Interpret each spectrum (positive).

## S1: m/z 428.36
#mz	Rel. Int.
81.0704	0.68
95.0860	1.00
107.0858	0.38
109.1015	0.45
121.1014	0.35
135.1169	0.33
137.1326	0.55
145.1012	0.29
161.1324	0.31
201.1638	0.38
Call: Best ion formula, uncertain: C29H47O2+. The selected precursor is its M+1 isotope peak. Observed at 6.3 min.

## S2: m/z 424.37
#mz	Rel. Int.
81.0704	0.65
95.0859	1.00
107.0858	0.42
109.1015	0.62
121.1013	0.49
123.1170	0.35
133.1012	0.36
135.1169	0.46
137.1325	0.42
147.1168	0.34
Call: Low-mass fragments fit 147.1168 C11H15+, 137.1325 C10H17+, 123.1170 C9H15+, 109.1015 C8H13+, 107.0858 C8H11+, 95.0859 C7H11+, 81.0704 C6H9+. No formula scored well. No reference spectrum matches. Observed at 6.2 min.

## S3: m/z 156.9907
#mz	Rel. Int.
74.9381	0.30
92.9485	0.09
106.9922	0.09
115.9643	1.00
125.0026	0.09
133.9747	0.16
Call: Reads as inorganic or metal-containing ion. Observed at 6.4 min.

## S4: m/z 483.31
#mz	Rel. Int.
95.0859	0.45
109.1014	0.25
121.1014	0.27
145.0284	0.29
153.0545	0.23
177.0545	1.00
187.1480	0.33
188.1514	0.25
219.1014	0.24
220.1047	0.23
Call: Low-mass fragments fit 153.0545 C8H9O3+, 109.1014 C8H13+, 95.0859 C7H11+. No formula scored well. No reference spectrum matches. Observed at 6.6 min.

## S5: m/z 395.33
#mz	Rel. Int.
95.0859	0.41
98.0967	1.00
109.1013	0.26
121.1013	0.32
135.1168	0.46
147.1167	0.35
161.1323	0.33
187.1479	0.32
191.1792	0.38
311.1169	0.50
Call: Low-mass fragments fit 161.1323 C12H17+, 147.1167 C11H15+, 109.1013 C8H13+, 98.0967 C6H12N+, 95.0859 C7H11+. No formula scored well. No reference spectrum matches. Observed at 6.4 min.

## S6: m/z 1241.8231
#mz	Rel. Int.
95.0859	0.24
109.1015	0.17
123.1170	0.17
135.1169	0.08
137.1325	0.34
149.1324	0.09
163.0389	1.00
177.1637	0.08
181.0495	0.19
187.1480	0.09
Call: Low-mass fragments fit 149.1324 C11H17+, 137.1325 C10H17+, 123.1170 C9H15+, 109.1015 C8H13+, 95.0859 C7H11+. No formula scored well. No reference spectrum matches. Observed at 6.3 min.

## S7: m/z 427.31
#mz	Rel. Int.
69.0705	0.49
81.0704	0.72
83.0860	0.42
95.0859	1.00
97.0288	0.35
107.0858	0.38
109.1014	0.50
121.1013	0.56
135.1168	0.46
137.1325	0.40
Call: Low-mass fragments fit 137.1325 C10H17+, 109.1014 C8H13+, 107.0858 C8H11+, 97.0288 C5H5O2+, 95.0859 C7H11+, 83.0860 C6H11+, 81.0704 C6H9+, 69.0705 C5H9+. No formula scored well. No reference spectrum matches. Observed at 6.4 min.

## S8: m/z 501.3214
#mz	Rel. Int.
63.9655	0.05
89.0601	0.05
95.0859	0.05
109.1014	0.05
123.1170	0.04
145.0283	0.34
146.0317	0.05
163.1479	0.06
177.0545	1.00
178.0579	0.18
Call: Low-mass fragments fit 163.1479 C12H19+, 109.1014 C8H13+, 95.0859 C7H11+. No formula scored well. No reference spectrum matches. Observed at 6.6 min.

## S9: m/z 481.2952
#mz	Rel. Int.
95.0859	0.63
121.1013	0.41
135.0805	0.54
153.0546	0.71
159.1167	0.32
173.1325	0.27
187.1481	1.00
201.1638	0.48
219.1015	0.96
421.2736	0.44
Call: Low-mass fragments fit 173.1325 C13H17+, 159.1167 C12H15+, 153.0546 C8H9O3+, 135.0805 C9H11O+, 95.0859 C7H11+. No formula scored well. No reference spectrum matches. Observed at 6.6 min.

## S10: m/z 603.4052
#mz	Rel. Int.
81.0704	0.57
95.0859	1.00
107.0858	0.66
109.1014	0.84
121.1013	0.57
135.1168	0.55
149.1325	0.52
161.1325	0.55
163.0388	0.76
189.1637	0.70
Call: Low-mass fragments fit 161.1325 C12H17+, 149.1325 C11H17+, 109.1014 C8H13+, 107.0858 C8H11+, 95.0859 C7H11+, 81.0704 C6H9+. No formula scored well. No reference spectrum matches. Observed at 6.4 min.

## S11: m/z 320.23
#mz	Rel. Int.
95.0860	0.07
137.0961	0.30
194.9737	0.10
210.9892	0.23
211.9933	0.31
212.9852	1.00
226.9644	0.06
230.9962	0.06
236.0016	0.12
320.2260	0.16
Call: Low-mass fragments fit 137.0961 C9H13O+, 95.0860 C7H11+. No formula scored well. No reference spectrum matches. Observed at 6.3 min.

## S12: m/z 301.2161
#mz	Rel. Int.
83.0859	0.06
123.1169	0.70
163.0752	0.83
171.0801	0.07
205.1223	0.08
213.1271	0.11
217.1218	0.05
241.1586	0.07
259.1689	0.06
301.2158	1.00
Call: Low-mass fragments fit 123.1169 C9H15+, 83.0859 C6H11+. No formula scored well. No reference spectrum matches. Observed at 6.5 min.

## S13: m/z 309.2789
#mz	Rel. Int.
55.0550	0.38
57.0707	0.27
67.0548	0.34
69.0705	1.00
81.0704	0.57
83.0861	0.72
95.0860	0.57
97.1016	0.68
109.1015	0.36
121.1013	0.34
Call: Low-mass fragments fit 109.1015 C8H13+, 97.1016 C7H13+, 95.0860 C7H11+, 83.0861 C6H11+, 81.0704 C6H9+, 67.0548 C5H7+. No formula scored well. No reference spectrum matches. Observed at 6.5 min.

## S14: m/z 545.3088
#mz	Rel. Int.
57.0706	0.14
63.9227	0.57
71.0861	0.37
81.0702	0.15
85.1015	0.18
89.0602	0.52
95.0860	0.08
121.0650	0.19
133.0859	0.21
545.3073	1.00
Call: Low-mass fragments fit 121.0650 C8H9O+, 95.0860 C7H11+, 89.0602 C4H9O2+, 85.1015 C6H13+, 81.0702 C6H9+, 71.0861 C5H11+. Commonly read as 89.0602 (polyethylene glycol unit), though other structures fit. No formula scored well. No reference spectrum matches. Observed at 6.5 min.

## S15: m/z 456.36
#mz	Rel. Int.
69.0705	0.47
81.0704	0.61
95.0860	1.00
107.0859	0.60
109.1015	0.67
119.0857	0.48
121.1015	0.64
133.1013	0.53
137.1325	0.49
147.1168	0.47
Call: Low-mass fragments fit 147.1168 C11H15+, 137.1325 C10H17+, 119.0857 C9H11+, 109.1015 C8H13+, 107.0859 C8H11+, 95.0860 C7H11+, 81.0704 C6H9+. No formula scored well. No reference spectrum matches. Observed at 6.2 min.

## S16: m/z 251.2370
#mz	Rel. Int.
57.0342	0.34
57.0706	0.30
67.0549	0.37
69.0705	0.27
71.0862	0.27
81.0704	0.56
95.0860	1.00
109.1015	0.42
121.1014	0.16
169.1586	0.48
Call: Low-mass fragments fit 169.1586 C11H21O+, 109.1015 C8H13+, 95.0860 C7H11+, 81.0704 C6H9+, 71.0862 C5H11+, 69.0705 C5H9+. No formula scored well. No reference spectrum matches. Observed at 6.3 min.

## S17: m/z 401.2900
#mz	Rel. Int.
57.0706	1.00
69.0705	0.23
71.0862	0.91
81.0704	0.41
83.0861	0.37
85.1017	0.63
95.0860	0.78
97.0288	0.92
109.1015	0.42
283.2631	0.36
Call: Low-mass fragments fit 109.1015 C8H13+, 97.0288 C5H5O2+, 95.0860 C7H11+, 85.1017 C6H13+, 83.0861 C6H11+, 81.0704 C6H9+, 71.0862 C5H11+. No formula scored well. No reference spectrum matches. Observed at 6.3 min.

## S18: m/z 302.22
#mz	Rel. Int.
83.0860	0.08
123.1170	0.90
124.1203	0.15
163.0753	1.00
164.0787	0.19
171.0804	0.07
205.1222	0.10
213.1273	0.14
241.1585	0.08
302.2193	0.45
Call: Low-mass fragments fit 123.1170 C9H15+, 83.0860 C6H11+. No formula scored well. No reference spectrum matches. Observed at 6.5 min.

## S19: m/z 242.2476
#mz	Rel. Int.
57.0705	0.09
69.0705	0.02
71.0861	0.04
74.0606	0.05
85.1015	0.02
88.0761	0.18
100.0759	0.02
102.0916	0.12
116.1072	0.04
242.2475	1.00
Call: Low-mass fragments fit 116.1072 C6H14NO+, 102.0916 C5H12NO+, 100.0759 C5H10NO+, 88.0761 C4H10NO+, 85.1015 C6H13+, 74.0606 C3H8NO+, 71.0861 C5H11+, 69.0705 C5H9+. No formula scored well. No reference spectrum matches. Observed at 6.6 min.

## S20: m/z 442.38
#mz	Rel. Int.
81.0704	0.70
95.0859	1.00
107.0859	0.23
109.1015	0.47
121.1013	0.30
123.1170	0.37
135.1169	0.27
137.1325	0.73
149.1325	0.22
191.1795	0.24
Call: Low-mass fragments fit 149.1325 C11H17+, 137.1325 C10H17+, 123.1170 C9H15+, 109.1015 C8H13+, 107.0859 C8H11+, 95.0859 C7H11+, 81.0704 C6H9+. No formula scored well. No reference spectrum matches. Observed at 6.4 min.

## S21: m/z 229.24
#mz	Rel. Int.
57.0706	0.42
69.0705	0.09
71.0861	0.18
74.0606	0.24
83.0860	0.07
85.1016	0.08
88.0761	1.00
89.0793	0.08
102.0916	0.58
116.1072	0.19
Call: No formula scored well. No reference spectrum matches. Observed at 6.3 min.

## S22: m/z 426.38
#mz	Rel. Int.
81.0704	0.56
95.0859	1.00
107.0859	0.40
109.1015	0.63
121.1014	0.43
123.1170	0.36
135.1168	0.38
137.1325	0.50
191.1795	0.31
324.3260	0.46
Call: Best ion formula, uncertain: C30H49O+. The selected precursor is its M+1 isotope peak. Observed at 6.5 min.

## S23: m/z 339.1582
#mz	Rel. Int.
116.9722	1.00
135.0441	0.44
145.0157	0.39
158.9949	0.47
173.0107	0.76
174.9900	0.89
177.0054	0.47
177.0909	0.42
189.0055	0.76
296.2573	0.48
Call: No formula scored well. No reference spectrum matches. Observed at 6.2 min.

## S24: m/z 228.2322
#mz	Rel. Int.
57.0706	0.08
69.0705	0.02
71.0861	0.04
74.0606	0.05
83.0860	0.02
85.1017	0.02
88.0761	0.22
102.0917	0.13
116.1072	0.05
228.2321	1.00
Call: Low-mass fragments fit 116.1072 C6H14NO+, 102.0917 C5H12NO+, 88.0761 C4H10NO+, 85.1017 C6H13+, 83.0860 C6H11+, 74.0606 C3H8NO+, 71.0861 C5H11+. No formula scored well. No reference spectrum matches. Observed at 6.3 min.

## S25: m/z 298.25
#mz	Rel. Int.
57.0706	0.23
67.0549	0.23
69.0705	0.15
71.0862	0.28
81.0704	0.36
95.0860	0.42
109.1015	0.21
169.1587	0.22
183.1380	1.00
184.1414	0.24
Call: Low-mass fragments fit 169.1587 C11H21O+, 109.1015 C8H13+, 95.0860 C7H11+, 81.0704 C6H9+, 71.0862 C5H11+. No formula scored well. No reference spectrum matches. Observed at 6.3 min.

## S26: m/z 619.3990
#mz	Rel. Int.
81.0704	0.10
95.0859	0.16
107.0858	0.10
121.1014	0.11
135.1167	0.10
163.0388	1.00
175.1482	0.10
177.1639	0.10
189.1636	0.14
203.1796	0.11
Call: Low-mass fragments fit 107.0858 C8H11+, 95.0859 C7H11+, 81.0704 C6H9+. No formula scored well. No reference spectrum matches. Observed at 6.5 min.

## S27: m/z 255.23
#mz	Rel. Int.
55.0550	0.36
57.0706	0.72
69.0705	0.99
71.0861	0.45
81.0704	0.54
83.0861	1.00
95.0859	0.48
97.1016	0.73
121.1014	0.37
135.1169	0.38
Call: No formula scored well. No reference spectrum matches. Observed at 6.6 min.

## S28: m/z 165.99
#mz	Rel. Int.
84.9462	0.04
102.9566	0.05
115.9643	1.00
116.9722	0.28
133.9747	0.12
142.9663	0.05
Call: Reads as inorganic or metal-containing ion. Observed at 6.5 min.

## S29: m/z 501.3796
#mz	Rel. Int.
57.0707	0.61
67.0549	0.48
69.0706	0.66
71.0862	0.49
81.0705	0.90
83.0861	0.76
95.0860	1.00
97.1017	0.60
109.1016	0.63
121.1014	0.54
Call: Low-mass fragments fit 109.1016 C8H13+, 97.1017 C7H13+, 95.0860 C7H11+, 83.0861 C6H11+, 81.0705 C6H9+. No formula scored well. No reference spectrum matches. Observed at 6.6 min.

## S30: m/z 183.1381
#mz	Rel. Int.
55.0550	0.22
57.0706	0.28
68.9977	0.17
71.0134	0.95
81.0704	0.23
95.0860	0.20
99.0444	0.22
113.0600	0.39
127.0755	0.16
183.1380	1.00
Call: Low-mass fragments fit 127.0755 C7H11O2+, 113.0600 C6H9O2+, 99.0444 C5H7O2+, 95.0860 C7H11+, 81.0704 C6H9+. No formula scored well. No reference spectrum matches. Observed at 6.3 min.

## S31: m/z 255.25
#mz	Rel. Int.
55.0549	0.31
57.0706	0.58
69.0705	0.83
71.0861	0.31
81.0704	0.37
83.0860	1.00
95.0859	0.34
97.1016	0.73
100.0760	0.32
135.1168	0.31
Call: No formula scored well. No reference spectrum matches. Observed at 6.5 min.

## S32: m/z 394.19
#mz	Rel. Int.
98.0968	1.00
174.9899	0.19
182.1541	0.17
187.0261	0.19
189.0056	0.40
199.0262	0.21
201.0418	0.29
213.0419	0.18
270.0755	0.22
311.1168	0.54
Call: Reads as metal adduct ion. Observed at 6.3 min.

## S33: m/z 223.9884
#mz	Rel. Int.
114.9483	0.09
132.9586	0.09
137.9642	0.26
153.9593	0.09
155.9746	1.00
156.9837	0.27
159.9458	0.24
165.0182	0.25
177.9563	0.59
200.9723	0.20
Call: Reads as inorganic or metal-containing ion. Observed at 6.6 min.

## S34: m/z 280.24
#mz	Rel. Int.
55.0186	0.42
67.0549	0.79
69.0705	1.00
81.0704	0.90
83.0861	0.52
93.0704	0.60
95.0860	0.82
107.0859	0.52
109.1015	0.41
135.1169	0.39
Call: Low-mass fragments fit 109.1015 C8H13+, 107.0859 C8H11+, 95.0860 C7H11+, 93.0704 C7H9+, 83.0861 C6H11+, 81.0704 C6H9+. No formula scored well. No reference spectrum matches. Observed at 6.3 min.

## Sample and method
Organism: Euphorbiaceae
Mass spectrometer: Q-Exactive Plus
Preparation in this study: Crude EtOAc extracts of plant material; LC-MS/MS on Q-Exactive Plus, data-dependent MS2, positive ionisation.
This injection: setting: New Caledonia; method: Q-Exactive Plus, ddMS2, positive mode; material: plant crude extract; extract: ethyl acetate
Study: New Caledonian Euphorbiaceae part2
